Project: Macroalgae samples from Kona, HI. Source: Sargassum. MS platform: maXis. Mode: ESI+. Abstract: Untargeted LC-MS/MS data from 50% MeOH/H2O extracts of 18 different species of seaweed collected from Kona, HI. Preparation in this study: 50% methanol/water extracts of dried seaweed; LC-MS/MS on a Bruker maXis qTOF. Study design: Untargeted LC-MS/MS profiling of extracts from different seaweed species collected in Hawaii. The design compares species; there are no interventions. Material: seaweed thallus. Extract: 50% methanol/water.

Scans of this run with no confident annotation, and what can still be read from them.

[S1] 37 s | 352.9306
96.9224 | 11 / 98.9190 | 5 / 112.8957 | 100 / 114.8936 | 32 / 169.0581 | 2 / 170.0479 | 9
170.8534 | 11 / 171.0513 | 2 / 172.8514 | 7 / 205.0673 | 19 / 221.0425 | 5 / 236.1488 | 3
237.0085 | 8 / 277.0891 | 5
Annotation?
Reads as inorganic or metal-containing ion. Estimated probability 0.80.

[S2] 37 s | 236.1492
75.0443 | 1 <C3H7O2+ loss of C7H15NO3> / 85.0292 | 1 <C4H5O2+ loss of C6H17NO3> / 87.0445 | 3 <C4H7O2+ loss of C6H15NO3> / 100.1122 | 9 <C6H14N+ loss of C4H8O5> / 103.0383 | 1 <C4H7O3+ loss of C6H15NO2> / 129.0547 | 1 <C6H9O3+ loss of C4H13NO2>
144.1017 | 19 <C7H14NO2+ loss of C3H8O3> / 145.1052 | 2 / 159.0661 | 1 / 160.0969 | 1 / 162.1118 | 1 / 177.0748 | 1
236.1490 | 100 <C10H22NO5+ precursor>
Best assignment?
Best ion formula, uncertain: C10H22NO5+. Estimated probability 0.53.
Structure candidates for C10H22NO5 [M]+, most likely first: C[N+](C)(C)CC(O)CC(=O)OCC(O)CO (in silico), p=0.10; other, p=0.90

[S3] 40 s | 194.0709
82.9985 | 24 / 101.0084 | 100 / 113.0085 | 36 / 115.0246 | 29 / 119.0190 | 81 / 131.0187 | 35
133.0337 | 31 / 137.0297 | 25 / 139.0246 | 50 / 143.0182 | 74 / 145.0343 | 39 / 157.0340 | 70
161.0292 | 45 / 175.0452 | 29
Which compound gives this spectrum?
Not annotated.

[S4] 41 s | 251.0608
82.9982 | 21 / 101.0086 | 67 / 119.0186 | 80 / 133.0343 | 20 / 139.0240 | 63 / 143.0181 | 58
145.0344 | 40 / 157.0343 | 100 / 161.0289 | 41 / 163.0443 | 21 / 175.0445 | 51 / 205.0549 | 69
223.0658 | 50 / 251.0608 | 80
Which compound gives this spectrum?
Losses from the precursor: CO to 223.0658, CH2O2 to 205.0549, C5H8O4 to 119.0186.

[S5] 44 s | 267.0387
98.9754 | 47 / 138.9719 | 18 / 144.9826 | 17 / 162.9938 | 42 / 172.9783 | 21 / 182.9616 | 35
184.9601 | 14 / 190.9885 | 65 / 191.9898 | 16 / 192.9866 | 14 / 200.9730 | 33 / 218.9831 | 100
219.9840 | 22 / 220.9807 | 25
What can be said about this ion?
Reads as inorganic or metal-containing ion. Estimated probability 0.80.

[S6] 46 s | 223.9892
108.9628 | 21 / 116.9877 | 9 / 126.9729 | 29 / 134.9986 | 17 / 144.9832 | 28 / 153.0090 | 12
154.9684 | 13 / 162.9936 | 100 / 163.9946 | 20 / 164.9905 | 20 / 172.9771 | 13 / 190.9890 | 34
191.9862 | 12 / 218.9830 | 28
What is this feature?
Reads as inorganic or metal-containing ion. Estimated probability 0.80.

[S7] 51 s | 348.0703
97.0285 | 4 <C5H5O2+> / 136.0615 | 100 <C5H6N5+> / 137.0639 | 7 / 185.0936 | 5 / 186.0999 | 12 / 197.0921 | 6 <C9H13N2O3+ loss of CH2N3O4P>
199.1062 | 5 / 200.1147 | 18 <C7H14N5O2+ loss of C3HO5P> / 227.1021 | 5 / 243.0962 | 7 / 244.1040 | 4 <C8H14N5O4+ loss of C2HO3P> / 244.1410 | 7
288.1312 | 4 / 303.1186 | 27
What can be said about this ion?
[M+H]+ of C10H14N5O7P; a weak lead is adenosine 5'-monophosphate, Nc1ncnc2c1ncn2C1OC(COP(=O)(O)O)C(O)C1O or something close to it. Estimated probability 0.70.
Structure candidates for C10H14N5O7P [M+H]+, most likely first: adenosine 5'-monophosphate, Nc1ncnc2c1ncn2C1OC(COP(=O)(O)O)C(O)C1O, p=0.28; 2'-Adenylic acid, Nc1ncnc2c1ncn2C1OC(CO)C(O)C1OP(=O)(O)O, p=0.10; 7-(5-O-phosphono-ribofuranosyl)-7H-purin-2-amine, N=c1nc2ncn(C3OC(COP(=O)(O)O)C(O)C3O)c2c[nH]1, p=0.05; Alpha-adenosine monophosphate, Nc1ncnc2ncn(C3OC(COP(=O)(O)O)C(O)C3O)c12, p=0.05; N=c1ncn(C2OC(COP(=O)(O)O)C(O)C2O)c2nc[nH]c12, p=0.04; other, p=0.48

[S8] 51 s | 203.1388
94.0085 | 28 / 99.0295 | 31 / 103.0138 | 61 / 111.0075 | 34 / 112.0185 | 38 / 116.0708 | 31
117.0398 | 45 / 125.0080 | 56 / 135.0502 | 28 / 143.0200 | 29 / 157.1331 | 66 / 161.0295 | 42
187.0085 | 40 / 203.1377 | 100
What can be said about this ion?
C9H19N2O3+; most likely C9H18N2O3 as [M+H]+. No structure assigned. Some main peaks are unassigned, so the spectrum may be mixed.

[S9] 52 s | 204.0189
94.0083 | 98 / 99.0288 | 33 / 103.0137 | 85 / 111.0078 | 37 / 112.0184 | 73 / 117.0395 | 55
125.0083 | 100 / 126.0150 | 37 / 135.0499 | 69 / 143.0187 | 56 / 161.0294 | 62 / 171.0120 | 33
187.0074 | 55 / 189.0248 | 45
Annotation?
Fragments with one fitting formula: 111.0078 C5H3O3+.

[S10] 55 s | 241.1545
84.0814 | 6 <C5H10N+ loss of C7H11NO3> / 128.1070 | 6 <C7H14NO+ loss of C5H7NO2> / 142.0348 | 3 / 144.1021 | 2 <C7H14NO2+ loss of C5H7NO> / 152.0184 | 2 / 162.9951 | 3
168.1024 | 2 <C9H14NO2+ loss of C3H7NO> / 170.0292 | 4 / 188.0407 | 2 / 190.9878 | 2 / 196.0959 | 10 <C10H14NO3+ loss of C2H7N> / 213.1593 | 1 <C11H21N2O2+ loss of CO>
218.9839 | 3 / 241.1547 | 100 <C12H21N2O3+ precursor>
What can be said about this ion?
Best ion formula, uncertain: C12H21N2O3+. Estimated probability 0.73.

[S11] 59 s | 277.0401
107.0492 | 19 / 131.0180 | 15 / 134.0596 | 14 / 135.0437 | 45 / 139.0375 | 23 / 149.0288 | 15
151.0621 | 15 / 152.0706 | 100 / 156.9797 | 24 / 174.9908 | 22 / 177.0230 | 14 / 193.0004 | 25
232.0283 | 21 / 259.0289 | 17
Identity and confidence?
Losses from the precursor: H2O to 259.0289. Candidate ion formulas, none certain: C9H14N2O4PS+ 0.08.

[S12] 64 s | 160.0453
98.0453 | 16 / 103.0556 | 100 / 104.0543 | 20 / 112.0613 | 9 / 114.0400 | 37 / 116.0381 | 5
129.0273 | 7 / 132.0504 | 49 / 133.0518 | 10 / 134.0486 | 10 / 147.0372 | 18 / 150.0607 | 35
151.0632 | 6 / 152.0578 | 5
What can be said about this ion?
Losses from the precursor: CO to 132.0504, CH2O2 to 114.0400.

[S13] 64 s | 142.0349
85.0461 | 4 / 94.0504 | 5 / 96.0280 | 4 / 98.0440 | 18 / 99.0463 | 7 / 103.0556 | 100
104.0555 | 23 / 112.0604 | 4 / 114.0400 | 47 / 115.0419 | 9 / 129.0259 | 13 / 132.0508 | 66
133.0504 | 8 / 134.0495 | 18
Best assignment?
Losses from the precursor: CO to 114.0400, CO2 to 98.0440.

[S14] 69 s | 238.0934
128.0493 | 23 / 128.1073 | 31 / 143.0199 | 24 / 146.0587 | 100 <C7H6N4+•> / 150.9714 | 30 / 168.9807 | 28
177.0656 | 39 / 178.0728 | 46 <C7H8N5O+ loss of C2H4O2> / 187.0061 | 25 / 189.0245 | 25 / 192.0874 | 31 <C8H10N5O+ loss of CH2O2> / 193.0585 | 34 <C7H7N5O2+•>
194.0676 | 26 <C7H8N5O2+ loss of C2H4O> / 220.0820 | 34 <C9H10N5O2+ loss of H2O>
What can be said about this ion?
C9H12N5O3+; most likely C9H11N5O3 as [M+H]+. No structure assigned. Class: Pteridines and derivatives. Estimated probability 0.71.
Structure candidates for C9H11N5O3 [M+H]+, most likely first: Primapterin, CC(O)C(O)c1cnc2c(=O)[nH]c(N)nc2n1, p=0.10; Biopterin, CC(O)C(O)c1cnc2[nH]c(=N)nc(O)c2n1, p=0.08; other, p=0.82

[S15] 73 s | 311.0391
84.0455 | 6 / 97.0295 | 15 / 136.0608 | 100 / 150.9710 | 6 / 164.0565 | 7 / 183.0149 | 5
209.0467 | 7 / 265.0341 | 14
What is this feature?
Losses from the precursor: CH2O2 to 265.0341. Fragments with one fitting formula: 164.0565 C6H6N5O+. Candidate ion formulas, none certain: C9H12KN4O6+ 0.10.

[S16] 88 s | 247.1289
84.0449 | 100 <C4H6NO+ loss of C6H13NO4> / 85.0298 | 3 / 85.0496 | 4 / 102.0554 | 5 <C4H8NO2+ loss of C6H11NO3> / 118.0867 | 9 <C5H12NO2+ loss of C5H7NO3> / 123.0443 | 13 <C7H7O2+ loss of C3H12N2O3>
130.0504 | 17 <C5H8NO3+ loss of C5H11NO2> / 138.0916 | 14 <C8H12NO+ loss of C2H7NO4> / 156.1015 | 24 <C8H14NO2+ loss of C2H5NO3> / 184.0963 | 58 <C9H14NO3+ loss of CH5NO2> / 185.0997 | 8 / 203.0032 | 4
230.1021 | 11 <C10H16NO5+ loss of NH3>
What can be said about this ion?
Tentatively gamma-glutamylvaline, CC(C)C(NC(=O)CCC(N)C(=O)O)C(=O)O (C10H18N2O5, [M+H]+). Class: Carboxylic acids and derivatives. Estimated probability 0.54.
Structure candidates for C10H18N2O5 [M+H]+, most likely first: gamma-glutamylvaline, CC(C)C(NC(=O)CCC(N)C(=O)O)C(=O)O, p=0.54; 2-amino-5-[[(1S)-1-carboxybutyl]amino]-5-oxopentanoic acid, CCCC(NC(=O)CCC(N)C(=O)O)C(=O)O, p=0.04; H-glu-val-oh, CC(C)C(NC(=O)C(N)CCC(=O)O)C(=O)O, p=0.03; other, p=0.39

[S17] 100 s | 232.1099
79.0557 | 2 / 96.0810 | 2 <C6H10N+ loss of C5H9ClO2> / 124.1107 | 2 / 132.0574 | 2 <C6H11ClN+ loss of C5H8O2> / 152.1433 | 3 <C10H18N+ loss of CHClO2> / 181.1111 | 2
182.1178 | 4 <C10H16NO2+ loss of CH3Cl> / 190.0658 | 2 / 196.1338 | 11 <C11H18NO2+ loss of HCl> / 232.1097 | 100 <C11H19ClNO2+ precursor>
What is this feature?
Best ion formula, uncertain: C11H19ClNO2+. Estimated probability 0.72.
Structure candidates for C11H18ClNO2 [M+H]+, most likely first: CC1CCC(Cl)C2CC(C(=O)O)CNC12, p=0.11; 5-chloro-4-hexyl-6,7-dihydro-5H-1,3-oxazepin-2-one, CCCCCCC1=NC(=O)OCCC1Cl, p=0.06; 3-(3-azabicyclo[3.3.1]nonan-3-yl)-2-chloropropanoic acid, O=C(O)C(Cl)CN1CC2CCCC(C2)C1, p=0.04; other, p=0.79

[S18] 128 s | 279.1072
81.0338 | 15 <C5H5O+ loss of C6H14O7> / 95.0491 | 26 <C6H7O+ loss of C5H12O7> / 107.0484 | 6 <C7H7O+ loss of C4H12O7> / 113.0591 | 9 <C6H9O2+ loss of C5H10O6> / 123.0439 | 100 <C7H7O2+ loss of C4H12O6> / 124.0462 | 8
141.0538 | 56 <C7H9O3+ loss of C4H10O5> / 151.0388 | 8 <C8H7O3+ loss of C3H12O5> / 153.0548 | 5 <C8H9O3+ loss of C3H10O5> / 167.0689 | 7 / 169.0491 | 21 <C8H9O4+ loss of C3H10O4> / 197.0810 | 8 <C10H13O4+ loss of CH6O4>
215.0923 | 6 / 225.0744 | 8
What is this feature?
C11H19O8+; most likely C11H18O8 as [M+H]+. No structure assigned. Estimated probability 0.90.

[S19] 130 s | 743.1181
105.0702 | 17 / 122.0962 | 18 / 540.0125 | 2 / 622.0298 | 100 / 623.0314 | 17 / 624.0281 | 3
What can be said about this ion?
Fragments with one fitting formula: 122.0962 C8H12N+, 105.0702 C8H9+.

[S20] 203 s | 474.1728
132.0451 | 4 <C8H6NO+> / 170.0282 | 3 / 201.1248 | 3 / 242.0975 | 3 / 259.1177 | 8 / 260.1199 | 3
284.1152 | 9 / 285.1110 | 3 / 302.1269 | 15 / 327.1194 | 57 / 328.1213 | 15 / 345.1304 | 100 <C15H17N6O4+ loss of C5H7NO3>
346.1337 | 32 / 347.1332 | 3
Annotation?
[M+H]+ of C20H23N7O7, probably Folinic acid, Nc1nc(=O)c2c([nH]1)NCC(CNc1ccc(C(=O)NC(CCC(=O)O)C(=O)O)cc1)N2C=O. Class: Carboxylic acids and derivatives. Estimated probability 0.75.
Structure candidates for C20H23N7O7 [M+H]+, most likely first: Folinic acid, Nc1nc(=O)c2c([nH]1)NCC(CNc1ccc(C(=O)NC(CCC(=O)O)C(=O)O)cc1)N2C=O, p=0.75; CN1C(=O)c2nc(N)nc(=O)n2CC1CNc1ccc(C(=O)NC(CCC(=O)O)C(=O)O)cc1, p=0.05; 10-Formyltetrahydrofolate, Nc1nc2c(c(=O)[nH]1)NC(CN(C=O)c1ccc(C(=O)NC(CCC(=O)O)C(=O)O)cc1)CN2, p=0.03; other, p=0.17

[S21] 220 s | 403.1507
207.0813 | 11 <C15H11O+ loss of C5H12N2O6> / 235.0758 | 25 <C16H11O2+ loss of C4H12N2O5> / 236.0812 | 6 / 239.0701 | 12 <C15H11O3+ loss of C5H12N2O4> / 252.1019 | 100 <C16H14NO2+ loss of C4H9NO5> / 253.1057 | 25
281.0806 | 27 <C17H13O4+ loss of C3H10N2O3> / 282.0857 | 7 / 294.1122 | 19 <C18H16NO3+ loss of C2H7NO4> / 297.1219 | 6 <C17H17N2O3+ loss of C3H6O4> / 298.1077 | 37 <C17H16NO4+ loss of C3H7NO3> / 299.1111 | 10
315.1332 | 4 / 340.1161 | 5 <C19H18NO5+ loss of CH5NO2>
Which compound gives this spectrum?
Best ion formula, uncertain: C20H23N2O7+. Estimated probability 0.69.
Structure candidates for C20H22N2O7 [M+H]+, most likely first: CC(=O)NC(Cc1ccc(O)c(-c2cc(CC(N)C(=O)O)ccc2O)c1)C(=O)O (in silico), p=0.12; other, p=0.88

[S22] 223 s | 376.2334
95.0861 | 6 <C7H11+> / 144.1024 | 10 <C7H14NO2+> / 162.1139 | 5 / 218.1384 | 6 <C10H20NO4+ loss of C8H14O3> / 236.1495 | 100 <C10H22NO5+ loss of C8H12O2> / 237.1526 | 15
340.2128 | 5 <C18H30NO5+ loss of 2 H2O> / 358.2215 | 19 <C18H32NO6+ loss of H2O> / 359.2226 | 4 / 374.2157 | 6 / 376.2318 | 39 <C18H34NO7+ precursor>
What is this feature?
Tentatively the lipid LDGTS 8:1;O (C18H33NO7, [M+H]+). Estimated probability 0.65.

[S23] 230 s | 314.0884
79.0292 | 5 <C4H3N2+> / 106.0404 | 65 <C5H4N3+> / 107.0442 | 5 / 108.0555 | 13 <C5H6N3+> / 120.0446 | 38 <C7H6NO+ loss of C7H6N4O3> / 124.0506 | 22 <C5H6N3O+ loss of C9H6N2O3>
134.0345 | 11 <C6H4N3O+ loss of C8H8N2O3> / 177.0405 | 100 <C7H5N4O2+ loss of C7H7NO2> / 178.0462 | 6 / 195.0513 | 19 <C7H7N4O3+ loss of C7H5NO> / 197.0825 | 5 <C11H9N4+ loss of C3H3NO4> / 270.1003 | 4
296.0780 | 76 <C14H10N5O3+ loss of H2O> / 297.0787 | 14
What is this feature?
[M+H]+ of C14H11N5O4, probably 4-[(2,4-dioxo-1H-pteridin-6-yl)methylamino]benzoic acid, O=C(O)c1ccc(NCc2cnc3[nH]c(=O)[nH]c(=O)c3n2)cc1. Class: Pteridines and derivatives. Estimated probability 0.75.
Structure candidates for C14H11N5O4 [M+H]+, most likely first: 4-[(2,4-dioxo-1H-pteridin-6-yl)methylamino]benzoic acid, O=C(O)c1ccc(NCc2cnc3[nH]c(=O)[nH]c(=O)c3n2)cc1, p=0.75; other, p=0.25

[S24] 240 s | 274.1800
81.0694 | 4 <C6H9+ loss of C11H15NO2> / 120.0807 | 10 <C8H10N+ loss of C9H14O2> / 137.0835 | 4 <C8H11NO+•> / 158.0955 | 5 <C11H12N+ loss of C6H12O2> / 212.1400 | 3 / 256.1680 | 12
274.1805 | 100 <C17H24NO2+ precursor>
What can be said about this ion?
Ion formula C17H24NO2+; adduct and structure open. Estimated probability 0.97.

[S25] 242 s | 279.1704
86.0970 | 21 <C5H12N+ loss of C10H11NO3> / 103.0538 | 13 <C8H7+ loss of C7H16N2O3> / 119.0854 | 5 <C9H11+ loss of C6H12N2O3> / 120.0809 | 100 <C8H10N+ loss of C7H13NO3> / 121.0815 | 9
Annotation?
[M+H]+ of C15H22N2O3; a weak lead is H-Phe-Leu-OH, CC(C)CC(NC(=O)C(N)Cc1ccccc1)C(=O)O or something close to it. Class: Carboxylic acids and derivatives. Estimated probability 0.55.

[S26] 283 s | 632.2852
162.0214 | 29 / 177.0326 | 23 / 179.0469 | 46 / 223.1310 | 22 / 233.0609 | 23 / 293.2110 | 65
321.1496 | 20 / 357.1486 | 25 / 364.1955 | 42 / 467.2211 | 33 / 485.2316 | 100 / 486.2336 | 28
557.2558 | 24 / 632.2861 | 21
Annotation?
No confident match or formula.

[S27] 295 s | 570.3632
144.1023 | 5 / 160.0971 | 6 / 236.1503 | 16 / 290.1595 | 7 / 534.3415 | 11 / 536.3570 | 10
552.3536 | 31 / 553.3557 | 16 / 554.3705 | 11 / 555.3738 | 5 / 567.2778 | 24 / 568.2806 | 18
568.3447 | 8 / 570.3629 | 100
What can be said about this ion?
Losses from the precursor: H2O to 552.3536, 2 H2O to 534.3415. Fragments with one fitting formula: 160.0971 C7H14NO3+, 144.1023 C7H14NO2+.

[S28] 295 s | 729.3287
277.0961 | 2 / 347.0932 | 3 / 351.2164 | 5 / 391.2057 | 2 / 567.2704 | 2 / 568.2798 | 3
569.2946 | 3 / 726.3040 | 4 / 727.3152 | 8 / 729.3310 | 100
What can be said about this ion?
Candidate ion formulas, none certain: C30H53N2O18+ 0.21.

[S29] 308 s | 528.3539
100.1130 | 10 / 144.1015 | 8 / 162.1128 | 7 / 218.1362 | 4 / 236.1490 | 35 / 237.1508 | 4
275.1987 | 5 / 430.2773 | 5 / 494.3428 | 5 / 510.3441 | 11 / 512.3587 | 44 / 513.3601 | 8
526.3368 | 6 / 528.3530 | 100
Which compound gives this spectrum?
Losses from the precursor: H2O to 510.3441. Fragments with one fitting formula: 162.1128 C7H16NO3+.
